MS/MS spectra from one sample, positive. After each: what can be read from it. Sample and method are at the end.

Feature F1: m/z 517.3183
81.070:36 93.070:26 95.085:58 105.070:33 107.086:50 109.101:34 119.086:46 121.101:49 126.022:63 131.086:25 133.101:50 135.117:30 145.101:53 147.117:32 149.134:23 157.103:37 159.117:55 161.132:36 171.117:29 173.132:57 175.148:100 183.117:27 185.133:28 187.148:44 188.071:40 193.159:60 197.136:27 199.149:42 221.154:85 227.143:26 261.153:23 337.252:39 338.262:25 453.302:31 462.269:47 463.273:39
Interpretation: Best ion formula, uncertain: C30H45O7+. This scan alone may not settle the call. (p = 0.83). Elutes at 4.0 min.
Fragment ions: 81.070 C6H9+; 93.070 C7H9+; 95.085 C7H11+; 105.070 C8H9+; 107.086 C8H11+; 109.101 C8H13+; 119.086 C9H11+; 121.101 C9H13+; 131.086 C10H11+; 133.101 C10H13+; 135.117 C10H15+; 145.101 C11H13+; 147.117 C11H15+; 159.117 C12H15+; 161.132 C12H17+; 171.117 C13H15+; 173.132 C13H17+; 175.148 C13H19+; 183.117 C14H15+; 185.133 C14H17+; 187.148 C14H19+; 193.159 C13H21O+; 199.149 C15H19+; 221.154 C14H21O2+; 227.143 C16H19O+; 337.252 C24H33O+; 338.262 C24H34O+•; 453.302 C29H41O4+

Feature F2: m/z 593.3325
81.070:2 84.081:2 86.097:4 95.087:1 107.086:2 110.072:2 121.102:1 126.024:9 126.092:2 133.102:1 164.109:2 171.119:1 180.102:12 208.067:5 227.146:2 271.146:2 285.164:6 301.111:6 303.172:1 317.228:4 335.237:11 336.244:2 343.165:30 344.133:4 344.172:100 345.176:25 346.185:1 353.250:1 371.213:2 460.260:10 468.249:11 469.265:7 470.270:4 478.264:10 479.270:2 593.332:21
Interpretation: Tentatively Urobilinogen, CCC1=C(C)C(Cc2[nH]c(Cc3[nH]c(CC4NC(=O)C(C)=C4CC)c(C)c3CCC(=O)O)c(CCC(=O)O)c2C)NC1=O (C33H44N4O6, [M+H]+). Class: Tetrapyrroles and derivatives. (p = 0.52). Elutes at 4.0 min.
Fragment ions: 86.097 C5H12N+; 180.102 C10H14NO2+; 285.164 C22H21+; 335.237 C24H31O+; 343.165 C19H23N2O4+; 344.172 C19H24N2O4+•; 460.260 C28H34N3O3+; 468.249 C26H34N3O5+; 470.270 C31H36NO3+; 593.332 precursor
Structure candidates for C33H44N4O6 [M+H]+, most likely first: 52% Urobilinogen, CCC1=C(C)C(Cc2[nH]c(Cc3[nH]c(CC4NC(=O)C(C)=C4CC)c(C)c3CCC(=O)O)c(CCC(=O)O)c2C)NC1=O; 8% CCC=C(C)C(CC1=NC(=Cc2[nH]c(CC3NC(=O)C(C)=C3CC)c(C)c2CCC(=O)O)C(CCC(=O)O)=C1C)NC=O; 4% CCC1=C(C)C(Cc2[nH]c(Cc3[nH]c(CC4NC(=O)C(CC)=C4C)c(C)c3CCC(=O)O)c(CCC(=O)O)c2C)NC1=O; 36% other

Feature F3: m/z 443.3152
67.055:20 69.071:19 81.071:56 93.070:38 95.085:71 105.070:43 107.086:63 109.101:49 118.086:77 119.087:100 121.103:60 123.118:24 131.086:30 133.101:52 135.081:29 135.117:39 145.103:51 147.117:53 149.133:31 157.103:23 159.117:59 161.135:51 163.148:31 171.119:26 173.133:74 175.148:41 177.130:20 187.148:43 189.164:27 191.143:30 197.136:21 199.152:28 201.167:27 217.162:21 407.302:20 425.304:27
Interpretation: Ion formula C28H43O4+; adduct and structure open. (p = 1.00). Elutes at 4.1 min.
Fragment ions: 67.055 C5H7+; 69.071 C5H9+; 81.071 C6H9+; 93.070 C7H9+; 95.085 C7H11+; 105.070 C8H9+; 107.086 C8H11+; 109.101 C8H13+; 131.086 C10H11+; 133.101 C10H13+; 135.081 C9H11O+; 135.117 C10H15+; 147.117 C11H15+; 149.133 C11H17+; 159.117 C12H15+; 163.148 C12H19+; 173.133 C13H17+; 175.148 C13H19+; 187.148 C14H19+; 189.164 C14H21+; 191.143 C13H19O+; 425.304 C28H41O3+

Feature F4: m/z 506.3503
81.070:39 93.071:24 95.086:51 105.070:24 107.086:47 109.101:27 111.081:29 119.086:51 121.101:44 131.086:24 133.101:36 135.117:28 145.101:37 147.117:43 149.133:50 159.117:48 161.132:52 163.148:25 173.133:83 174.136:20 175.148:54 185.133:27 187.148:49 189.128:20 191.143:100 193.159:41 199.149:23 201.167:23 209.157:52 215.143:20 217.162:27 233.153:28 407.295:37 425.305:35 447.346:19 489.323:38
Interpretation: Best ion formula, uncertain: C29H48NO6+. This scan alone may not settle the call. (p = 0.77). Elutes at 4.1 min.
Fragment ions: 81.070 C6H9+; 93.071 C7H9+; 95.086 C7H11+; 105.070 C8H9+; 107.086 C8H11+; 109.101 C8H13+; 111.081 C7H11O+; 119.086 C9H11+; 121.101 C9H13+; 131.086 C10H11+; 133.101 C10H13+; 135.117 C10H15+; 145.101 C11H13+; 147.117 C11H15+; 149.133 C11H17+; 159.117 C12H15+; 161.132 C12H17+; 163.148 C12H19+; 173.133 C13H17+; 175.148 C13H19+; 185.133 C14H17+; 187.148 C14H19+; 189.128 C13H17O+; 191.143 C13H19O+; 193.159 C13H21O+; 199.149 C15H19+; 215.143 C15H19O+; 233.153 C15H21O2+; 407.295 C28H39O2+; 425.305 C28H41O3+; 447.346 C28H47O4+; 489.323 C29H45O6+

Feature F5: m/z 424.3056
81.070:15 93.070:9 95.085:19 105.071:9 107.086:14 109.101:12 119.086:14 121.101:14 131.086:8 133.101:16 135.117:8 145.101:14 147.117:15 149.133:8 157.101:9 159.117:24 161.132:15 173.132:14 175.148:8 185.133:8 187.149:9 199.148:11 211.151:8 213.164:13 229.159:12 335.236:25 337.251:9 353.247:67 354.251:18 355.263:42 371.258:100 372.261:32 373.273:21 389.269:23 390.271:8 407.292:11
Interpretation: Likely 3-Dehydrocholic acid, CC(CCC(=O)O)C1CCC2C3C(O)CC4CC(=O)CCC4(C)C3CC(O)C12C or a close isomer (C24H38O5, [M+NH4]+). Class: Steroids and steroid derivatives. (p = 0.83). Elutes at 4.1 min.
Fragment ions: 81.070 C6H9+; 93.070 C7H9+; 95.085 C7H11+; 105.071 C8H9+; 107.086 C8H11+; 109.101 C8H13+; 119.086 C9H11+; 121.101 C9H13+; 131.086 C10H11+; 133.101 C10H13+; 135.117 C10H15+; 145.101 C11H13+; 147.117 C11H15+; 149.133 C11H17+; 157.101 C12H13+; 159.117 C12H15+; 161.132 C12H17+; 173.132 C13H17+; 175.148 C13H19+; 185.133 C14H17+; 187.149 C14H19+; 199.148 C15H19+; 213.164 C16H21+; 229.159 C16H21O+; 335.236 C24H31O+; 353.247 C24H33O2+; 371.258 C24H35O3+; 389.269 C24H37O4+
Structure candidates for C24H38O5 [M+NH4]+, most likely first: 37% 3-Dehydrocholic acid, CC(CCC(=O)O)C1CCC2C3C(O)CC4CC(=O)CCC4(C)C3CC(O)C12C; 63% other

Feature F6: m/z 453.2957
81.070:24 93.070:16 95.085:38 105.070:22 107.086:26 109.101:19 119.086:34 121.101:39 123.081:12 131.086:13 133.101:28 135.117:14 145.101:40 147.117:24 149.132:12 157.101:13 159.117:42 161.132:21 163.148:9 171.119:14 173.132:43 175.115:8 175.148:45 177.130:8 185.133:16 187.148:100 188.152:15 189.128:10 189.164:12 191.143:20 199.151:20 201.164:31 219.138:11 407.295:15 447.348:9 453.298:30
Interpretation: Best ion formula, uncertain: C29H41O4+. This ion alone may not settle the call. (p = 0.51). Elutes at 4.1 min.
Fragment ions: 81.070 C6H9+; 93.070 C7H9+; 95.085 C7H11+; 105.070 C8H9+; 107.086 C8H11+; 109.101 C8H13+; 119.086 C9H11+; 121.101 C9H13+; 123.081 C8H11O+; 131.086 C10H11+; 133.101 C10H13+; 135.117 C10H15+; 145.101 C11H13+; 147.117 C11H15+; 149.132 C11H17+; 157.101 C12H13+; 159.117 C12H15+; 161.132 C12H17+; 163.148 C12H19+; 173.132 C13H17+; 175.148 C13H19+; 185.133 C14H17+; 187.148 C14H19+; 189.128 C13H17O+; 189.164 C14H21+; 191.143 C13H19O+; 201.164 C15H21+; 219.138 C14H19O2+; 407.295 C28H39O2+; 453.298 precursor

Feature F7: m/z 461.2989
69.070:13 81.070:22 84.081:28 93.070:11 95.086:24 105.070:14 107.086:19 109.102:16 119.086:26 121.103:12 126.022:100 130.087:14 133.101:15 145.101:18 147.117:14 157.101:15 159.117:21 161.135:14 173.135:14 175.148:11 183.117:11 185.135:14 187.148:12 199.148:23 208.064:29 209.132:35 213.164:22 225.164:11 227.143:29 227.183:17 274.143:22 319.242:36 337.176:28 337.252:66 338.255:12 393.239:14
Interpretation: Precursor loses C5H8 to 393.239. Small ions: 159.117 C12H15+, 157.101 C12H13+, 147.117 C11H15+, 145.101 C11H13+, 133.101 C10H13+, 119.086 C9H11+, 109.102 C8H13+, 107.086 C8H11+, 105.070 C8H9+, 95.086 C7H11+, 93.070 C7H9+, 84.081 C5H10N+, 81.070 C6H9+, 69.070 C5H9+. Possible markers: 84.081 (lysine or pipecolate immonium). Ranked ion formulas (unconfirmed): C26H41N2O5+ (score 0.13, explains 96%). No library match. Elutes at 4.1 min.

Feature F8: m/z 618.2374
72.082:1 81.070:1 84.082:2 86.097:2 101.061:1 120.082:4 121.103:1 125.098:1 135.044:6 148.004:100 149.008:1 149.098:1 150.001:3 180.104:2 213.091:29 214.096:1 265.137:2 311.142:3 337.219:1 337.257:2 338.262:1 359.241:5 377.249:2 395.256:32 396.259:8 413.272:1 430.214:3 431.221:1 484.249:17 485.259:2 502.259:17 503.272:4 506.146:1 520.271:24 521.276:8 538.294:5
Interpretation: Tentatively 3-Sulfocholyltaurine, CC(CCC(=O)NCCS(=O)(=O)O)C1CCC2C3C(O)CC4CC(OS(=O)(=O)O)CCC4(C)C3CC(O)C12C or a related isomer (C26H45NO10S2, [M+Na]+). Class: Steroids and steroid derivatives. (p = 0.51). Elutes at 4.1 min.
Fragment ions: 135.044 C8H7O2+; 520.271 C26H43NNaO6S+
Structure candidates for C26H45NO10S2 [M+Na]+, most likely first: 14% 3-Sulfocholyltaurine, CC(CCC(=O)NCCS(=O)(=O)O)C1CCC2C3C(O)CC4CC(OS(=O)(=O)O)CCC4(C)C3CC(O)C12C; 9% CC(CCC(=O)NCCS(=O)(=O)O)C1CCC2C3C(OS(=O)(=O)O)CC4CC(O)CCC4(C)C3CC(O)C12C; 7% CC(CCC(=O)NCCS(=O)(=O)O)C1CCC2C3C(OS(=O)(=O)O)C(O)C4CC(O)CCC4(C)C3CCC12C; 70% other

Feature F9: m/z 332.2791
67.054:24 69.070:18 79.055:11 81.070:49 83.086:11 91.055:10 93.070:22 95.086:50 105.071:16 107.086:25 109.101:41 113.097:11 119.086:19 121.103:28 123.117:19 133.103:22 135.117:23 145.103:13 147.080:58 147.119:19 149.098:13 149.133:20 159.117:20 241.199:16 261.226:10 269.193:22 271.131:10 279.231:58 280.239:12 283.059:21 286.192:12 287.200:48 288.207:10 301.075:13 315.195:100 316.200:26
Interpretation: Best ion formula, uncertain: C18H38NO4+. (p = 0.56). Elutes at 4.1 min.
Fragment ions: 67.054 C5H7+; 69.070 C5H9+; 79.055 C6H7+; 81.070 C6H9+; 83.086 C6H11+; 91.055 C7H7+; 93.070 C7H9+; 95.086 C7H11+; 105.071 C8H9+; 107.086 C8H11+; 109.101 C8H13+; 113.097 C7H13O+; 119.086 C9H11+; 123.117 C9H15+; 135.117 C10H15+; 147.080 C10H11O+; 149.133 C11H17+; 159.117 C12H15+; 279.231 C18H31O2+

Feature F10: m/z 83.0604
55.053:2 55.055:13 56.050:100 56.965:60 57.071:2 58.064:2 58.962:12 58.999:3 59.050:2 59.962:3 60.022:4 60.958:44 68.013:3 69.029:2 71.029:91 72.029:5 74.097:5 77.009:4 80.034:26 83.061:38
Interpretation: Ion formula C4H7N2+; adduct and structure open. This scan alone may not settle the call. Some main peaks are unassigned, so the spectrum may be mixed. Elutes at 4.2 min.

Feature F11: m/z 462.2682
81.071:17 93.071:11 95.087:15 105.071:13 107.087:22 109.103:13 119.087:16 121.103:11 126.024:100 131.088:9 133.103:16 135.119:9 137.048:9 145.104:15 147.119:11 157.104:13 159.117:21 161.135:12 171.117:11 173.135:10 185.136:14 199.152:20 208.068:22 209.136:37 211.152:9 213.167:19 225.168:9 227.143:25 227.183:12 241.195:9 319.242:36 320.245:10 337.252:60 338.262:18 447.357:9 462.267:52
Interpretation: Best ion formula, uncertain: C26H40NO4S+. (p = 0.64). Elutes at 4.2 min.
Fragment ions: 81.071 C6H9+; 93.071 C7H9+; 95.087 C7H11+; 145.104 C8H17S+; 147.119 C8H19S+; 157.104 C9H17S+; 159.117 C12H15+; 161.135 C9H21S+; 171.117 C13H15+; 173.135 C10H21S+; 185.136 C11H21S+; 199.152 C12H23S+; 209.136 C13H21S+; 211.152 C13H23S+; 213.167 C13H25S+; 225.168 C14H25S+; 227.143 C16H19O+; 227.183 C14H27S+; 241.195 C18H25+; 319.242 C24H31+; 337.252 C24H33O+; 462.267 precursor

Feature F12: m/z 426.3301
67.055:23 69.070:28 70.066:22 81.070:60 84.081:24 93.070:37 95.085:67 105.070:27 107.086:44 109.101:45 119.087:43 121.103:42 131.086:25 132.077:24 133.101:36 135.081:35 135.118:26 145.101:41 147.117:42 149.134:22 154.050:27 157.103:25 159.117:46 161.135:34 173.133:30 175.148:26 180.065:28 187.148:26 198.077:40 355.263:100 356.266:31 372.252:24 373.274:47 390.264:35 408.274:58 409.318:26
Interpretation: Small ions: 173.133 C13H17+, 159.117 C12H15+, 147.117 C11H15+, 145.101 C11H13+, 133.101 C10H13+, 131.086 C10H11+, 109.101 C8H13+, 107.086 C8H11+, 105.070 C8H9+, 95.085 C7H11+, 93.070 C7H9+, 84.081 C5H10N+, 81.070 C6H9+, 70.066 C4H8N+, 69.070 C5H9+, 67.055 C5H7+. Possible markers: 84.081 (lysine or pipecolate immonium), 70.066 (proline immonium). No confident formula. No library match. Elutes at 4.2 min.

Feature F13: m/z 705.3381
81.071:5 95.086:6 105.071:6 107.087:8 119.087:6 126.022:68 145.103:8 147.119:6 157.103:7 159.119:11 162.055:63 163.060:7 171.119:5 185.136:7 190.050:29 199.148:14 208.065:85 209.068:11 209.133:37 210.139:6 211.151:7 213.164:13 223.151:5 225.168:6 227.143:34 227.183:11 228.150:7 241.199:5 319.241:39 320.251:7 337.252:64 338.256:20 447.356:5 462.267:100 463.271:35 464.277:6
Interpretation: Small ions: 119.087 C9H11+, 107.087 C8H11+, 105.071 C8H9+, 95.086 C7H11+, 81.071 C6H9+. No confident formula. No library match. Elutes at 4.2 min.

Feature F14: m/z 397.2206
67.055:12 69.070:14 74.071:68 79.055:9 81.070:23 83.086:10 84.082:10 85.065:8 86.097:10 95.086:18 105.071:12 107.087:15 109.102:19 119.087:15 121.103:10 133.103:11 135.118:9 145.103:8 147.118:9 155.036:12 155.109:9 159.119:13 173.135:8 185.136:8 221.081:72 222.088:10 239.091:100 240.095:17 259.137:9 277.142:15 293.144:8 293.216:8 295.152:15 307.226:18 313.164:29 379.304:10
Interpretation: Likely formula C21H32O7 ([M+H]+, ion C21H33O7+). (p = 0.84). Elutes at 4.2 min.
Fragment ions: 67.055 C5H7+; 69.070 C5H9+; 79.055 C6H7+; 81.070 C6H9+; 83.086 C6H11+; 85.065 C5H9O+; 95.086 C7H11+; 105.071 C8H9+; 109.102 C8H13+; 221.081 C12H13O4+; 239.091 C12H15O5+; 277.142 C16H21O4+; 295.152 C16H23O5+; 307.226 C19H31O3+; 313.164 C16H25O6+

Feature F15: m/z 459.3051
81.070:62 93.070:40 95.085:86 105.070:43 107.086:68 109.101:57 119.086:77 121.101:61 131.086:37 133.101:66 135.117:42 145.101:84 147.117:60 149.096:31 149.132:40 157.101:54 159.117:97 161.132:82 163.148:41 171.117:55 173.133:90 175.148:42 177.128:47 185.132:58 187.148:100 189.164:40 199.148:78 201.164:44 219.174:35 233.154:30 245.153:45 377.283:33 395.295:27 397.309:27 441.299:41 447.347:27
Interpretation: Likely formula C26H44O5 ([M+Na]+, ion C26H44NaO5+). This ion alone may not settle the call. (p = 0.76). Elutes at 4.2 min.
Fragment ions: 81.070 C6H9+; 93.070 C7H9+; 95.085 C7H11+; 105.070 C8H9+; 107.086 C8H11+; 109.101 C8H13+; 119.086 C9H11+; 121.101 C9H13+; 131.086 C10H11+; 133.101 C10H13+; 135.117 C10H15+; 145.101 C11H13+; 147.117 C11H15+; 149.096 C10H13O+; 149.132 C11H17+; 157.101 C12H13+; 159.117 C12H15+; 161.132 C12H17+; 163.148 C12H19+; 171.117 C13H15+; 173.133 C13H17+; 175.148 C13H19+; 177.128 C12H17O+; 185.132 C14H17+; 187.148 C14H19+; 189.164 C14H21+; 199.148 C15H19+; 201.164 C15H21+; 219.174 C15H23O+; 233.154 C15H21O2+; 245.153 C16H21O2+; 397.309 C25H42NaO2+; 441.299 C26H42NaO4+

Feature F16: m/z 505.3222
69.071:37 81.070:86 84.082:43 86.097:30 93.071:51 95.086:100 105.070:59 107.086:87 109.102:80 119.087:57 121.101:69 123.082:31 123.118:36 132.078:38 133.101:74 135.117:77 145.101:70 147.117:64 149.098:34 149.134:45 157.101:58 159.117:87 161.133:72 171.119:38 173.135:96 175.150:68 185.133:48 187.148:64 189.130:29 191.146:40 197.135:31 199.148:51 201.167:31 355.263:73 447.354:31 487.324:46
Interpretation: Small ions: 161.133 C12H17+, 159.117 C12H15+, 157.101 C12H13+, 147.117 C11H15+, 145.101 C11H13+, 135.117 C10H15+, 133.101 C10H13+, 123.082 C8H11O+, 121.101 C9H13+, 109.102 C8H13+, 107.086 C8H11+, 105.070 C8H9+, 95.086 C7H11+, 93.071 C7H9+, 86.097 C5H12N+, 84.082 C5H10N+, 81.070 C6H9+, 69.071 C5H9+. Possible markers: 86.097 (leucine or isoleucine immonium), 84.082 (lysine or pipecolate immonium). No confident formula. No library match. Elutes at 4.2 min.

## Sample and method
Sample origin: Mus musculus
Acquired on: Q-Exactive
Preparation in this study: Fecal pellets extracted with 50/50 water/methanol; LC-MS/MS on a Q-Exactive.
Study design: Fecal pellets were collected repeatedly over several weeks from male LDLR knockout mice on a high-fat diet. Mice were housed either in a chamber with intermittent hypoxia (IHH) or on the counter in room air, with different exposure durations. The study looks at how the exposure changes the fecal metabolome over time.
Setting: On counter
Time: collection 1
Genotype: LDLR knockout
Latitude and longitude as deposited: 32.84 N, 117.26 W
Material: feces
Cage: 12
Dose: 4 weeks
Medium: high-fat diet
Treatment: room air control
Extract: 50/50 water/methanol
Dataset: Mouse Fecal Metabolites
Tags: Mouse, Fecal, Feces
